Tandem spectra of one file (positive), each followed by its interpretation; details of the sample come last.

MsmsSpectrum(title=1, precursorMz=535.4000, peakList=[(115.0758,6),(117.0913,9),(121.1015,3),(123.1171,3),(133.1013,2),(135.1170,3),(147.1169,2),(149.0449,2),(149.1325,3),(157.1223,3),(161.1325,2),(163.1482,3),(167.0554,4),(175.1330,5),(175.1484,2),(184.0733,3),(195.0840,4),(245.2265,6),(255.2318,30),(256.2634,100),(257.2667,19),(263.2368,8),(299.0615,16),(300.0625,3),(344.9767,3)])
Low-mass fragments fit 117.0913 C6H13O2+, 115.0758 C6H11O2+. No formula scored well. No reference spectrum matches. RT 33.5 min.

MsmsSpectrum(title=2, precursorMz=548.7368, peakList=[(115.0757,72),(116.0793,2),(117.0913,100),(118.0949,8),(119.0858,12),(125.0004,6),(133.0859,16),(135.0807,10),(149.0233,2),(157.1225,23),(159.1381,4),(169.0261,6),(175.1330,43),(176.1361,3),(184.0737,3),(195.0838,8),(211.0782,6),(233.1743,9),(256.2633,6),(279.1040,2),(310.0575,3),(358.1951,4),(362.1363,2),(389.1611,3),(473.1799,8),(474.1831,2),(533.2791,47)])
Low-mass fragments fit 135.0807 C9H11O+, 119.0858 C9H11+, 117.0913 C6H13O2+, 115.0757 C6H11O2+. No formula scored well. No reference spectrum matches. RT 33.5 min.

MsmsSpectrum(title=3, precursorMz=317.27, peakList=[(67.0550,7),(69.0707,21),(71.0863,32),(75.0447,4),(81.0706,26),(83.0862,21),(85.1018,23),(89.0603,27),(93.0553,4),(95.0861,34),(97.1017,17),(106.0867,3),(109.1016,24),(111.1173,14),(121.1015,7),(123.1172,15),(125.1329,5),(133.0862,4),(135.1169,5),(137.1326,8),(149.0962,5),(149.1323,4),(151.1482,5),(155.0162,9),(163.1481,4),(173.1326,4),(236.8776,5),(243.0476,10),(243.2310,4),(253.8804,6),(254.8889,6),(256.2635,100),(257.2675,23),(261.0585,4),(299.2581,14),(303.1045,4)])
Low-mass fragments fit 111.1173 C8H15+, 109.1016 C8H13+, 97.1017 C7H13+, 95.0861 C7H11+, 89.0603 C4H9O2+, 85.1018 C6H13+, 83.0862 C6H11+, 81.0706 C6H9+, 71.0863 C5H11+, 69.0707 C5H9+, 67.0550 C5H7+. Often a marker: 89.0603 (polyethylene glycol unit); isomers are possible. No formula scored well. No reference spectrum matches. RT 33.5 min.

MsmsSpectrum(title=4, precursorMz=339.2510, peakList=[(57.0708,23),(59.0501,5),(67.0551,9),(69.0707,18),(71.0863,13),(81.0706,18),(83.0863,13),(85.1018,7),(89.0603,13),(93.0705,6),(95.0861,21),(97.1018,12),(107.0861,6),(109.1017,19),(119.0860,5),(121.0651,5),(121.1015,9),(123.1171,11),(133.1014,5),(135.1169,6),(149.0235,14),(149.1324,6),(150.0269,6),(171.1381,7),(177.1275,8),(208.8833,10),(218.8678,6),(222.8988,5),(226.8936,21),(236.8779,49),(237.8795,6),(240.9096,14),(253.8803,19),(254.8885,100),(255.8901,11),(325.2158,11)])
Low-mass fragments fit 135.1169 C10H15+, 123.1171 C9H15+, 121.1015 C9H13+, 121.0651 C8H9O+, 109.1017 C8H13+, 107.0861 C8H11+, 97.1018 C7H13+, 95.0861 C7H11+, 93.0705 C7H9+, 89.0603 C4H9O2+, 85.1018 C6H13+, 83.0863 C6H11+, 81.0706 C6H9+, 71.0863 C5H11+, 69.0707 C5H9+, 67.0551 C5H7+. No formula scored well. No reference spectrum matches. RT 33.5 min.

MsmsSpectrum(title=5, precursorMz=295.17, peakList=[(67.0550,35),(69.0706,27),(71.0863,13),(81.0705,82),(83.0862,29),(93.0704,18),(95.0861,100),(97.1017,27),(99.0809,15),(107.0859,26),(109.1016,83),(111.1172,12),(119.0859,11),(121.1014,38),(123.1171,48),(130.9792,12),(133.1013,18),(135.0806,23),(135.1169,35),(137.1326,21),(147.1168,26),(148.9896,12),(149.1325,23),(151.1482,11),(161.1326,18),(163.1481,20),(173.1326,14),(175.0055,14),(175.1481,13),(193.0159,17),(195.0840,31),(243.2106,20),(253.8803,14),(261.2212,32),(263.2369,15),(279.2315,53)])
Low-mass fragments fit 173.1326 C13H17+, 137.1326 C10H17+, 135.1169 C10H15+, 123.1171 C9H15+, 121.1014 C9H13+, 119.0859 C9H11+, 111.1172 C8H15+, 109.1016 C8H13+, 107.0859 C8H11+, 99.0809 C6H11O+, 97.1017 C7H13+, 95.0861 C7H11+, 93.0704 C7H9+, 83.0862 C6H11+, 81.0705 C6H9+, 71.0863 C5H11+, 69.0706 C5H9+, 67.0550 C5H7+. No formula scored well. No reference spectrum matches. RT 33.5 min.

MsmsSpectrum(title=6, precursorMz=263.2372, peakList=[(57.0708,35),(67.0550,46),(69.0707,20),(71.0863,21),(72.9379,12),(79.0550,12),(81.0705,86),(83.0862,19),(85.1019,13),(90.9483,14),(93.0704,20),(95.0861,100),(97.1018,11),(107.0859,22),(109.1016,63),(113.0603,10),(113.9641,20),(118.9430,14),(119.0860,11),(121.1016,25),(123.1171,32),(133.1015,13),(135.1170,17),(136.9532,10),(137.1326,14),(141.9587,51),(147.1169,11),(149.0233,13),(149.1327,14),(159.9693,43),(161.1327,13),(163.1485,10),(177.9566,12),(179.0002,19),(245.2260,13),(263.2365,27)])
Low-mass fragments fit 163.1485 C12H19+, 161.1327 C12H17+, 149.1327 C11H17+, 137.1326 C10H17+, 135.1170 C10H15+, 123.1171 C9H15+, 121.1016 C9H13+, 119.0860 C9H11+, 109.1016 C8H13+, 107.0859 C8H11+, 97.1018 C7H13+, 95.0861 C7H11+, 93.0704 C7H9+, 85.1019 C6H13+, 83.0862 C6H11+, 81.0705 C6H9+, 79.0550 C6H7+, 71.0863 C5H11+, 69.0707 C5H9+, 67.0550 C5H7+. No formula scored well. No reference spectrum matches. RT 33.5 min.

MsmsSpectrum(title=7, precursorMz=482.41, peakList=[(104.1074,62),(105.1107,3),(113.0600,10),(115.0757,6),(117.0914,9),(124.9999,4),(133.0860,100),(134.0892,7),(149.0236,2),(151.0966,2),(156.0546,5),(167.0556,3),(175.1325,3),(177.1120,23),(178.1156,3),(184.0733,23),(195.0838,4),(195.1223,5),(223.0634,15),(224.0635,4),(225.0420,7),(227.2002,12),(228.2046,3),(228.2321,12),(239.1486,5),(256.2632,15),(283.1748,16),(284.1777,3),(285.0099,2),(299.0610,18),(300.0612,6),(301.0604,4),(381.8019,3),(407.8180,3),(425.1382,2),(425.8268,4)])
Low-mass fragments fit 117.0914 C6H13O2+, 115.0757 C6H11O2+, 113.0600 C6H9O2+, 104.1074 C5H14NO+. Often a marker: 104.1074 (choline); isomers are possible. No formula scored well. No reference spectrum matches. RT 33.5 min.

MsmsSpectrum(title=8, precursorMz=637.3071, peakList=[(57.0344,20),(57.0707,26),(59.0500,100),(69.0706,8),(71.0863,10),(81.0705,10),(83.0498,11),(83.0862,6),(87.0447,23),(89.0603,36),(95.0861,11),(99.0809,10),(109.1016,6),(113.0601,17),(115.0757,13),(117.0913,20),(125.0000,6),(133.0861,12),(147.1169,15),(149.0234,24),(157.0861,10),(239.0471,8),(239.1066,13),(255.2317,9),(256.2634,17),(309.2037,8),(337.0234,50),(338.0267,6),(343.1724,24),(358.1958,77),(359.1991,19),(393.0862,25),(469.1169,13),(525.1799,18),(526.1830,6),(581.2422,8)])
Low-mass fragments fit 147.1169 C11H15+, 117.0913 C6H13O2+, 115.0757 C6H11O2+, 113.0601 C6H9O2+, 109.1016 C8H13+, 99.0809 C6H11O+, 95.0861 C7H11+, 89.0603 C4H9O2+, 87.0447 C4H7O2+, 83.0862 C6H11+, 83.0498 C5H7O+, 81.0705 C6H9+, 71.0863 C5H11+, 69.0706 C5H9+, 59.0500 C3H7O+. Often a marker: 89.0603 (polyethylene glycol unit); isomers are possible. No formula scored well. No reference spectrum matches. RT 33.5 min.

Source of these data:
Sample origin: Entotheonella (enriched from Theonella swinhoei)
Instrument: Q Exactive
Study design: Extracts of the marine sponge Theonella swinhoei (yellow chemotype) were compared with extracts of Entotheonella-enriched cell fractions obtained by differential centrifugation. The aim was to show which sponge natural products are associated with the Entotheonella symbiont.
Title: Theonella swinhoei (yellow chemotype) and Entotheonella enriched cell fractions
